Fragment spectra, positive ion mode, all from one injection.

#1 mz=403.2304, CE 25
114.0660, 1 | 278.1024, 3 | 331.2091, 19 C15H32NaO6+ (loss of C3H4O2) | 403.2302, 100 C18H36NaO8+ precursor
Result: Likely formula C18H36O8 ([M+Na]+, ion C18H36NaO8+). This scan alone may not settle the call. Estimated probability 0.90.
Possible structures for C18H36O8 [M+Na]+ (probability): CCC(C)COCCOCCOCCOCCOCCOCCC(=O)O (27%) | CCCCCOCCOCCOCCOCCOCCOCCC(=O)O (24%) | not listed (49%)

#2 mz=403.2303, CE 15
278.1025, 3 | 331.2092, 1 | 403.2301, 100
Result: The ion is C18H36NaO8+. This scan alone may not settle the call.

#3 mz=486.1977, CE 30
109.1015, 18 C8H13+ | 127.1120, 100 C8H15O+ | 145.1225, 3 | 310.1418, 82 C16H22O6+• | 310.2073, 3
Result: Tentatively CCC(CCC(C)=O)COC(=O)c1ccccc1C(=O)OC1OC(C(=O)O)C(O)C(O)C1O or a related isomer (C22H28O11, [M+NH4]+). Class: Organooxygen compounds. Another ion of the same compound would help confirm this. Estimated probability 0.51.

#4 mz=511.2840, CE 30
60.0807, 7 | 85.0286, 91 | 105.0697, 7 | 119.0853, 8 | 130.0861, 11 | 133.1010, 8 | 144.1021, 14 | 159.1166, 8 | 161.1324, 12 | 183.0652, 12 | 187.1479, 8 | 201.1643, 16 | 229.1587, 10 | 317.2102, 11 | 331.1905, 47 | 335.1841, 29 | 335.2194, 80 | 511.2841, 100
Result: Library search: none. Formula: undetermined. Fragments with one fitting formula: 161.1324 C12H17+, 144.1021 C7H14NO2+, 133.1010 C10H13+, 130.0861 C6H12NO2+, 119.0853 C9H11+, 105.0697 C8H9+, 85.0286 C4H5O2+, 60.0807 C3H10N+. Often a marker: 85.0286 (the acylcarnitine marker); isomers are possible.

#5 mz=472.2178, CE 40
69.0700, 3 | 85.0286, 5 C4H5O2+ | 93.0700, 2 | 95.0858, 2 | 114.0664, 3 | 127.0756, 3 | 149.0237, 7 C8H5O3+ | 150.0270, 6 | 165.0914, 100 C10H13O2+ | 261.1492, 6 C16H21O3+ | 295.1895, 4 | 296.1273, 2 | 296.1913, 7 | 297.1383, 3
Result: Likely alpha-CEHC glucuronide, Cc1c(C)c2c(c(C)c1OC1OC(C(=O)O)C(O)C(O)C1O)CCC(C)(CCC(=O)O)O2 or a close isomer (C22H30O10, [M+NH4]+). Class: Organooxygen compounds. This scan alone may not settle the call. Estimated probability 0.80.
Possible structures for C22H30O10 [M+NH4]+ (probability): alpha-CEHC glucuronide, Cc1c(C)c2c(c(C)c1OC1OC(C(=O)O)C(O)C(O)C1O)CCC(C)(CCC(=O)O)O2 (33%) | not listed (67%)

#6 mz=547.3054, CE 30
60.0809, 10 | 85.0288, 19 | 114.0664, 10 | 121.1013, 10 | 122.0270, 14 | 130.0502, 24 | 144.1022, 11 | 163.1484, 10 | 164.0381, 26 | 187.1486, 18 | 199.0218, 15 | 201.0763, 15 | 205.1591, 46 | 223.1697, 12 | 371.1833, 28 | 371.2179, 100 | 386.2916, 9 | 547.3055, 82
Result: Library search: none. Candidate ion formulas, none certain: C26H47N2O8S+ (90% of fragment height). Fragments with one fitting formula: 163.1484 C12H19+, 144.1022 C7H14NO2+, 130.0502 C5H8NO3+, 121.1013 C9H13+, 114.0664 C4H8N3O+, 85.0288 C4H5O2+, 60.0809 C3H10N+. Often a marker: 85.0288 (the acylcarnitine marker); isomers are possible.

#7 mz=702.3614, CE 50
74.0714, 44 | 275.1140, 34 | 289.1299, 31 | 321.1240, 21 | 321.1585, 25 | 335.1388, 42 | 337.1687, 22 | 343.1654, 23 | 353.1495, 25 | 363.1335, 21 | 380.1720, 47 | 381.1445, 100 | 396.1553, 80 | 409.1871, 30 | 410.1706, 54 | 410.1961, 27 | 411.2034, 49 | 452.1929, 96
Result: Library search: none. Formula: undetermined. Fragments with one fitting formula: 74.0714 C2H8N3+.

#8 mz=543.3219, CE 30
88.0753, 29 C4H10NO+ | 167.0852, 100 C13H11+ | 168.0884, 4 | 183.0801, 11 C13H11O+ | 272.1643, 29 C17H22NO2+
Result: Ion formula probably C34H43N2O4+. Class: Benzene and substituted derivatives. Estimated probability 0.69.
Possible structures for C17H21NO2 [2M+H]+ (probability): Diphenhydramine-N-oxide, C[N+](C)([O-])CCOC(c1ccccc1)c1ccccc1 (30%) | not listed (70%)

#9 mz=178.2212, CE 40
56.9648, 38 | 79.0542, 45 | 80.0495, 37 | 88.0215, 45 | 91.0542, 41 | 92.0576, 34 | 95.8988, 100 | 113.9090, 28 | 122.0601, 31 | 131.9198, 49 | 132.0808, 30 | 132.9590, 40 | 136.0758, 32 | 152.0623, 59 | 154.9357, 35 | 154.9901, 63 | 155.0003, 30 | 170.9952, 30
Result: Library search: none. Formula: undetermined.

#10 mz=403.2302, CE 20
278.1023, 2 | 331.2088, 4 C15H32NaO6+ (loss of C3H4O2) | 403.2299, 100 C18H36NaO8+ precursor
Result: Likely formula C18H36O8 ([M+Na]+, ion C18H36NaO8+). This scan alone may not settle the call. Estimated probability 0.90.
Possible structures for C18H36O8 [M+Na]+ (probability): CCC(C)COCCOCCOCCOCCOCCOCCC(=O)O (27%) | CCCCCOCCOCCOCCOCCOCCOCCC(=O)O (24%) | not listed (49%)

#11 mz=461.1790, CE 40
81.0700, 2 | 85.0285, 5 C4H5O2+ | 126.9703, 2 | 136.0755, 2 | 141.0185, 2 | 144.9809, 7 | 145.1013, 3 | 153.0546, 2 | 162.9916, 7 | 203.0699, 3 | 255.9188, 2 | 267.1138, 6 | 285.1467, 100 C16H22NaO3+ (loss of C6H8O6) | 325.1674, 2 | 337.0614, 2 | 446.4068, 2 | 455.7888, 2 | 456.2649, 3
Result: Ion formula probably C22H30NaO9+. Estimated probability 0.54.

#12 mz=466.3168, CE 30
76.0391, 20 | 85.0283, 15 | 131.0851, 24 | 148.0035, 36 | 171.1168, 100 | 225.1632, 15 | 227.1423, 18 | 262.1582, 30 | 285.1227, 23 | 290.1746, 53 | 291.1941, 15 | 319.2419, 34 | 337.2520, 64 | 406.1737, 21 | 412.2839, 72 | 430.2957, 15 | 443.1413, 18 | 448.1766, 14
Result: [M+H]+ of C26H43NO6: glycocholic acid, CC(CCC(=O)NCC(=O)O)C1CCC2C3C(O)CC4CC(O)CCC4(C)C3CC(O)C12C, or an isomer much like it.

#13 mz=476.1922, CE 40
69.0702, 13 C5H9+ | 84.0809, 9 C5H10N+ | 85.0288, 17 C4H5O2+ | 86.0967, 21 C5H12N+ | 89.0601, 19 C4H9O2+ | 112.0760, 76 C6H10NO+ | 149.0599, 7 C9H9O2+ | 164.1074, 9 C10H14NO+ | 169.0652, 31 C12H9O+ | 173.0599, 8 C11H9O2+ | 187.0757, 24 C12H11O2+ | 197.0602, 20 C13H9O2+ | 215.0707, 100 C13H11O3+ | 300.1599, 24 C18H22NO3+ (loss of C6H8O6) | 301.1417, 23 | 319.1229, 6 | 378.3170, 11 | 453.1919, 19
Result: Likely formula C24H29NO9 ([M+H]+, ion C24H30NO9+). Estimated probability 0.80.

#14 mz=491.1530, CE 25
167.1045, 14 C8H16NaO2+ | 189.0161, 3 | 315.1206, 100 C16H20NaO5+ (loss of C6H8O6) | 491.1534, 4 C22H28NaO11+ precursor
Result: Tentatively CCC(CCC(C)=O)COC(=O)c1ccccc1C(=O)OC1OC(C(=O)O)C(O)C(O)C1O or a related isomer (C22H28O11, [M+Na]+). Class: Organooxygen compounds. Estimated probability 0.52.
Possible structures for C22H28O11 [M+Na]+ (probability): CCC(CCC(C)=O)COC(=O)c1ccccc1C(=O)OC1OC(C(=O)O)C(O)C(O)C1O (40%) | not listed (60%)

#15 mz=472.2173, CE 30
85.0286, 5 C4H5O2+ | 114.0664, 10 | 149.0237, 9 C8H5O3+ | 150.0270, 5 | 165.0913, 100 C10H13O2+ | 178.2272, 5 | 239.2611, 5 | 261.1490, 17 C16H21O3+ | 279.1599, 7 C16H23O4+ (loss of C6H11NO6) | 295.1891, 9 | 296.1282, 8 | 296.1920, 36 | 296.2226, 9 C17H30NO3+ (loss of C5H4O7) | 315.1485, 9 | 376.3108, 6 | 398.8282, 5 | 431.1515, 5 | 454.2346, 8
Result: Likely alpha-CEHC glucuronide, Cc1c(C)c2c(c(C)c1OC1OC(C(=O)O)C(O)C(O)C1O)CCC(C)(CCC(=O)O)O2 or a close isomer (C22H30O10, [M+NH4]+). Class: Organooxygen compounds. This scan alone may not settle the call. Estimated probability 0.79.
Possible structures for C22H30O10 [M+NH4]+ (probability): alpha-CEHC glucuronide, Cc1c(C)c2c(c(C)c1OC1OC(C(=O)O)C(O)C(O)C1O)CCC(C)(CCC(=O)O)O2 (33%) | not listed (67%)

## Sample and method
Species named by the depositors: Homo sapiens
Dataset: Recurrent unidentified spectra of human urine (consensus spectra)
